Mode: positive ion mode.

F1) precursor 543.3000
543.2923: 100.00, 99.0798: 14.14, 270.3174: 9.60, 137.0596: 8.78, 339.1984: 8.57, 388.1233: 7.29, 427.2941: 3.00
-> Tentative composition C29H44NaO8+. This ion alone may not settle the call. tR 9.6 min.

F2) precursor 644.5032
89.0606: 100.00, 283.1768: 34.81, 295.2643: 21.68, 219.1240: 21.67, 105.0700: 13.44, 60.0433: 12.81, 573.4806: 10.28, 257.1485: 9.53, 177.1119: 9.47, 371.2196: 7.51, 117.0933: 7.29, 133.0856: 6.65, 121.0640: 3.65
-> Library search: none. Formula: undetermined. Small ions: 105.0700 C8H9+, 89.0606 C4H9O2+, 60.0433 C2H6NO+. Commonly read as 89.0606 (polyethylene glycol unit), though other structures fit. tR 10.6 min.

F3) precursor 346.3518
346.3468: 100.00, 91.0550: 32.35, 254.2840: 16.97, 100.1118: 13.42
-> Tentative composition C24H44N+. tR 9.5 min.
Peak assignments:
91.0550: C7H7+
100.1118: C6H14N+
254.2840: C17H36N+
346.3468: precursor
Candidates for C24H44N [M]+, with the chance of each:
benzyl-dimethyl-pentadecylazanium, CCCCCCCCCCCCCCC[N+](C)(C)Cc1ccccc1, p=37%
benzyl-butyl-dodecyl-methylazanium, CCCCCCCCCCCC[N+](C)(CCCC)Cc1ccccc1, p=5%
benzyl-bis(2-ethylhexyl)-methylazanium, CCCCC(CC)C[N+](C)(Cc1ccccc1)CC(CC)CCCC, p=4%
other, p=54%

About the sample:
Mass spectrometer: 6560 Q-TOF LC/MS
Study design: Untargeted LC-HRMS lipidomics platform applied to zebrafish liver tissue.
Run details: run type: pooled QC
Study: Lipidomics of zebrafish liver tissues
